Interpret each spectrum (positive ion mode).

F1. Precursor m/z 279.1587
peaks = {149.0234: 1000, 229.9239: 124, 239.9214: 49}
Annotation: Ion C16H23O4+, likely [M+H]+ of C16H22O4; structure open. (p = 0.92). RT 9.8 min.
Peak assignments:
149.0234: C8H5O3+
Structure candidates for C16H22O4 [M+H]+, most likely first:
Dibutyl phthalate, CCCCOC(=O)c1ccccc1C(=O)OCCCC (0.30)
Diisobutyl phthalate, CC(C)COC(=O)c1ccccc1C(=O)OCC(C)C (0.08)
MEHP, CCCCC(CC)COC(=O)c1ccccc1C(=O)O (0.05)
Octyl hydrogen phthalate, CCCCCCCCOC(=O)c1ccccc1C(=O)O (0.05)
other (0.52)

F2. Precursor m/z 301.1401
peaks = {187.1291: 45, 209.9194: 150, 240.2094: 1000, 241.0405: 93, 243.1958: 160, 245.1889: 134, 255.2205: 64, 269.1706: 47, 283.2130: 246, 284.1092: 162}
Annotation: Best ion formula, uncertain: C16H22NaO4+. A better scan would help confirm this. Much of the strong signal is not assigned to this ion. RT 9.8 min.

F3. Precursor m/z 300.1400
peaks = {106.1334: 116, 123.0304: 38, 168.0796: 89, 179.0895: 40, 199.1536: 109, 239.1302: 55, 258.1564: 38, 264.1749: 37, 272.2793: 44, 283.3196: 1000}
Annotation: Best ion formula, uncertain: C10H18N7O4+. Much of the strong signal is not assigned to this ion. RT 9.8 min.

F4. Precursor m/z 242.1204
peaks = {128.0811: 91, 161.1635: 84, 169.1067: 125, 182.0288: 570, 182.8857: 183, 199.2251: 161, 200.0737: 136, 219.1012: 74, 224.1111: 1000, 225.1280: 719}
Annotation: Best ion formula, uncertain: C12H20NO2S+. Much of the strong signal is not assigned to this ion. RT 9.8 min.

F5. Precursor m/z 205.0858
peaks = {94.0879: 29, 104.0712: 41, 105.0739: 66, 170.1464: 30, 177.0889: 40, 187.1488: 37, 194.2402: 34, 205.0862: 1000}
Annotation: Best ion formula, uncertain: C12H13O3+. A better scan would help confirm this. RT 9.9 min.

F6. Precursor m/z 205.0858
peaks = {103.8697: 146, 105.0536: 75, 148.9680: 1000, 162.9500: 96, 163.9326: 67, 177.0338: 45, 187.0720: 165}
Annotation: Best ion formula, uncertain: C12H13O3+. A better scan would help confirm this. Much of the strong signal is not assigned to this ion. RT 9.9 min.

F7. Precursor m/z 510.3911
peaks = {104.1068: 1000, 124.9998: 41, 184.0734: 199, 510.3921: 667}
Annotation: Likely the lipid LPC O-18:0 (C26H56NO6P, [M+H]+). (p = 0.75). RT 10.0 min.
Peak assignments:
104.1068: C5H14NO+
124.9998: C2H6O4P+
184.0734: C5H15NO4P+
510.3921: C26H57NO6P+ precursor

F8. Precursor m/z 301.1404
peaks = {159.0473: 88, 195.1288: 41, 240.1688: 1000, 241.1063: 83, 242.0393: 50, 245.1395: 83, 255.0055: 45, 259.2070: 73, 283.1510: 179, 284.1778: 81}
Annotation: The ion is C16H22NaO4+. This ion alone may not settle the call. Much of the strong signal is not assigned to this ion. RT 10.1 min.

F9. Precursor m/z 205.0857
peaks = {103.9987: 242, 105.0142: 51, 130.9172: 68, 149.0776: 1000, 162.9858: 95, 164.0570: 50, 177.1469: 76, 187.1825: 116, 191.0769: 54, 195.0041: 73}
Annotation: Best ion formula, uncertain: C12H13O3+. A better scan would help confirm this. Much of the strong signal is not assigned to this ion. RT 10.1 min.

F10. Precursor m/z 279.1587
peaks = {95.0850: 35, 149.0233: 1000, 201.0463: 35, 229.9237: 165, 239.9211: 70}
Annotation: Ion C16H23O4+, likely [M+H]+ of C16H22O4; structure open. (p = 0.91). RT 10.1 min.
Peak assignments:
149.0233: C8H5O3+
Structure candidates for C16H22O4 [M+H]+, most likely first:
Dibutyl phthalate, CCCCOC(=O)c1ccccc1C(=O)OCCCC (0.30)
Diisobutyl phthalate, CC(C)COC(=O)c1ccccc1C(=O)OCC(C)C (0.08)
MEHP, CCCCC(CC)COC(=O)c1ccccc1C(=O)O (0.05)
Octyl hydrogen phthalate, CCCCCCCCOC(=O)c1ccccc1C(=O)O (0.05)
other (0.52)

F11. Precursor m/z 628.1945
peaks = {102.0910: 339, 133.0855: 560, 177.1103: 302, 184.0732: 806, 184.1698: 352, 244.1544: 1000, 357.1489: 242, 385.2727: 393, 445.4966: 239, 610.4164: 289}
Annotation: Reads as siloxane background ion. A better scan would help confirm this. (p = 0.93). RT 10.2 min.

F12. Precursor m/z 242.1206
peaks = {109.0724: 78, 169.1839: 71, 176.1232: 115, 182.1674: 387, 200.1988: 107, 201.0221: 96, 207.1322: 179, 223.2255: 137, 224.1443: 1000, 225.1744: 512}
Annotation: Best ion formula, uncertain: C12H20NO2S+. A better scan would help confirm this. Much of the strong signal is not assigned to this ion. RT 10.2 min.

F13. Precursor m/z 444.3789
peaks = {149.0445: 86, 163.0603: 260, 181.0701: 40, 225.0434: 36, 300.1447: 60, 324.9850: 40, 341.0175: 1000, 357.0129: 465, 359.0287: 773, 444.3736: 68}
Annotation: Reads as siloxane background ion. (p = 0.95). RT 10.2 min.

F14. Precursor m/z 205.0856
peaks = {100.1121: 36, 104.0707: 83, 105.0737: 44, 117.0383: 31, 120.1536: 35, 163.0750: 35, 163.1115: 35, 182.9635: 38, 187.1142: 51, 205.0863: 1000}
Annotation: Best ion formula, uncertain: C12H13O3+. A better scan would help confirm this. RT 10.3 min.

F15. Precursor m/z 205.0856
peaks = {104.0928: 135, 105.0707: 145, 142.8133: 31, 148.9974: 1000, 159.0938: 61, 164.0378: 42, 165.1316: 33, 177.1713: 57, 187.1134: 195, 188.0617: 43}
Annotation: Best ion formula, uncertain: C12H13O3+. A better scan would help confirm this. Much of the strong signal is not assigned to this ion. RT 10.3 min.

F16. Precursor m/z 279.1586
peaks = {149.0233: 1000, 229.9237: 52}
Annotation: Ion C16H23O4+, likely [M+H]+ of C16H22O4; structure open. (p = 0.92). RT 10.3 min.
Peak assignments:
149.0233: C8H5O3+
Structure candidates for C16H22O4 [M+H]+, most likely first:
Dibutyl phthalate, CCCCOC(=O)c1ccccc1C(=O)OCCCC (0.30)
Diisobutyl phthalate, CC(C)COC(=O)c1ccccc1C(=O)OCC(C)C (0.08)
MEHP, CCCCC(CC)COC(=O)c1ccccc1C(=O)O (0.05)
Octyl hydrogen phthalate, CCCCCCCCOC(=O)c1ccccc1C(=O)O (0.05)
other (0.52)

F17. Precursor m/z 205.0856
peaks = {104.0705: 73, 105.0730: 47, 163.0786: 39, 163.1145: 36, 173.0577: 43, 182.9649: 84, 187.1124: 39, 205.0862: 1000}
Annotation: Best ion formula, uncertain: C12H13O3+. A better scan would help confirm this. RT 10.4 min.

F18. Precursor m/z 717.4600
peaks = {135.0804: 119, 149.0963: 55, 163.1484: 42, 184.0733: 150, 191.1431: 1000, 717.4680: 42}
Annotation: [M+NH4]+ of C42H57N3O6, probably Antioxidant TH-1790, Cc1cc(C(C)(C)C)c(O)c(C)c1Cn1c(=O)n(Cc2c(C)cc(C(C)(C)C)c(O)c2C)c(=O)n(Cc2c(C)cc(C(C)(C)C)c(O)c2C)c1=O. (p = 0.82). RT 10.5 min.
Peak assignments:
135.0804: C9H11O+
149.0963: C10H13O+
163.1484: C12H19+
184.0733: C9H12O4+•
191.1431: C13H19O+ (*Cc1c(C)cc(C(C)(C)C)c(O)c1C)
Structure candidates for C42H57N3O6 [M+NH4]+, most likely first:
Antioxidant TH-1790, Cc1cc(C(C)(C)C)c(O)c(C)c1Cn1c(=O)n(Cc2c(C)cc(C(C)(C)C)c(O)c2C)c(=O)n(Cc2c(C)cc(C(C)(C)C)c(O)c2C)c1=O (0.82)
other (0.18)

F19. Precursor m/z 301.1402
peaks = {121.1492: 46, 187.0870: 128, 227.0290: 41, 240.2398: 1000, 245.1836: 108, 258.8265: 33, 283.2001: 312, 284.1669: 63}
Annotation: The ion is C16H22NaO4+. This ion alone may not settle the call. Much of the strong signal is not assigned to this ion. RT 10.5 min.

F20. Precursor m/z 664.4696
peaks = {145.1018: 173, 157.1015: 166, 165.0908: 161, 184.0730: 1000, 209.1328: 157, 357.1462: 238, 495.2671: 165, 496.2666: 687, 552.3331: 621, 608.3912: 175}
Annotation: By mass alone: 157.1015 C12H13+, 145.1018 C11H13+. RT 10.6 min.

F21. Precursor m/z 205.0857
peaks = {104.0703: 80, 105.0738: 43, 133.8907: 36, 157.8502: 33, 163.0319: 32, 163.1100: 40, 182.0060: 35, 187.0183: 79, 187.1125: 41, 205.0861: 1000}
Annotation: Best ion formula, uncertain: C12H13O3+. A better scan would help confirm this. RT 10.6 min.

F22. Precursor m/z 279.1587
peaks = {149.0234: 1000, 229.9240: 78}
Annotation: Ion C16H23O4+, likely [M+H]+ of C16H22O4; structure open. (p = 0.92). RT 10.7 min.
Peak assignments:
149.0234: C8H5O3+
Structure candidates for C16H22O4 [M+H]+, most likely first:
Dibutyl phthalate, CCCCOC(=O)c1ccccc1C(=O)OCCCC (0.30)
Diisobutyl phthalate, CC(C)COC(=O)c1ccccc1C(=O)OCC(C)C (0.08)
MEHP, CCCCC(CC)COC(=O)c1ccccc1C(=O)O (0.05)
Octyl hydrogen phthalate, CCCCCCCCOC(=O)c1ccccc1C(=O)O (0.05)
other (0.52)

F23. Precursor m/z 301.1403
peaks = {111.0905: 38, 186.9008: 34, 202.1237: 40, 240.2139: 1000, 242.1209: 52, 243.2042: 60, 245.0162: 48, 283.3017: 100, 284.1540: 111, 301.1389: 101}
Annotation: Best ion formula, uncertain: C16H22NaO4+. A better scan would help confirm this. Much of the strong signal is not assigned to this ion. RT 10.7 min.

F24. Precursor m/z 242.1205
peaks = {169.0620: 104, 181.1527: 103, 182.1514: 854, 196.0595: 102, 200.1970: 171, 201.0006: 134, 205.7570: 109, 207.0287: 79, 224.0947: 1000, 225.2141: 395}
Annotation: Best ion formula, uncertain: C12H20NO2S+. A better scan would help confirm this. Much of the strong signal is not assigned to this ion. RT 10.7 min.

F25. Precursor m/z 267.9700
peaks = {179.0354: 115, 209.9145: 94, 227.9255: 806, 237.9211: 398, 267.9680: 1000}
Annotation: Reads as inorganic or metal-containing ion. (p = 0.80). RT 10.8 min.

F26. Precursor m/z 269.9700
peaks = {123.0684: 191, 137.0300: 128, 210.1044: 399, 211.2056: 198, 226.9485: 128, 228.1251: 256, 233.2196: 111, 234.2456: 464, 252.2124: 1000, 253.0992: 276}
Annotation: Reads as inorganic or metal-containing ion. A better scan would help confirm this. (p = 0.78). RT 10.8 min.

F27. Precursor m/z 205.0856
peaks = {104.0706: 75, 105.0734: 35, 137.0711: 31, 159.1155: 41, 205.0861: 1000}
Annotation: Best ion formula, uncertain: C12H13O3+. A better scan would help confirm this. RT 10.9 min.

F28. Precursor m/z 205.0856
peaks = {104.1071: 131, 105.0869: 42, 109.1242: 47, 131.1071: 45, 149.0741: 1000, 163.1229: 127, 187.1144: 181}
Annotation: Best ion formula, uncertain: C12H13O3+. A better scan would help confirm this. Much of the strong signal is not assigned to this ion. RT 10.9 min.

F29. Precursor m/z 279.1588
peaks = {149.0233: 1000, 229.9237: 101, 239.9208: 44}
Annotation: Ion C16H23O4+, likely [M+H]+ of C16H22O4; structure open. (p = 0.92). RT 11.0 min.
Peak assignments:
149.0233: C8H5O3+
Structure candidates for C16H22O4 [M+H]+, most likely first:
Dibutyl phthalate, CCCCOC(=O)c1ccccc1C(=O)OCCCC (0.30)
Diisobutyl phthalate, CC(C)COC(=O)c1ccccc1C(=O)OCC(C)C (0.08)
MEHP, CCCCC(CC)COC(=O)c1ccccc1C(=O)O (0.05)
Octyl hydrogen phthalate, CCCCCCCCOC(=O)c1ccccc1C(=O)O (0.05)
other (0.52)

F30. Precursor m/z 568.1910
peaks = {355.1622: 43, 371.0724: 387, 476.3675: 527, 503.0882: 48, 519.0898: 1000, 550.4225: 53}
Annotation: Reads as siloxane background ion. A better scan would help confirm this. (p = 0.93). RT 11.0 min.

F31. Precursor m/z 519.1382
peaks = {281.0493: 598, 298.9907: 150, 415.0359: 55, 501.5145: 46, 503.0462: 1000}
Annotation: Reads as siloxane background ion. A better scan would help confirm this. (p = 0.93). RT 11.1 min.

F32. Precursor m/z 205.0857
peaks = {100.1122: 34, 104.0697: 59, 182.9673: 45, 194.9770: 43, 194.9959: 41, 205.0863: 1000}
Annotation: Best ion formula, uncertain: C12H13O3+. A better scan would help confirm this. RT 11.1 min.

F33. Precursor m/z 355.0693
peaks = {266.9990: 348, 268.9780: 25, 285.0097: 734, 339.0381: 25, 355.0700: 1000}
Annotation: Reads as siloxane background ion. (p = 0.95). RT 11.1 min.

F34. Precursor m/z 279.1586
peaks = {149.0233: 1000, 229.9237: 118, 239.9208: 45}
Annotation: Ion C16H23O4+, likely [M+H]+ of C16H22O4; structure open. (p = 0.92). RT 11.1 min.
Peak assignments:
149.0233: C8H5O3+
Structure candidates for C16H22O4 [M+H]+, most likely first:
Dibutyl phthalate, CCCCOC(=O)c1ccccc1C(=O)OCCCC (0.30)
Diisobutyl phthalate, CC(C)COC(=O)c1ccccc1C(=O)OCC(C)C (0.08)
MEHP, CCCCC(CC)COC(=O)c1ccccc1C(=O)O (0.05)
Octyl hydrogen phthalate, CCCCCCCCOC(=O)c1ccccc1C(=O)O (0.05)
other (0.52)

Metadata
Species: Homo sapiens
MS platform: LTQ Velos ETD
This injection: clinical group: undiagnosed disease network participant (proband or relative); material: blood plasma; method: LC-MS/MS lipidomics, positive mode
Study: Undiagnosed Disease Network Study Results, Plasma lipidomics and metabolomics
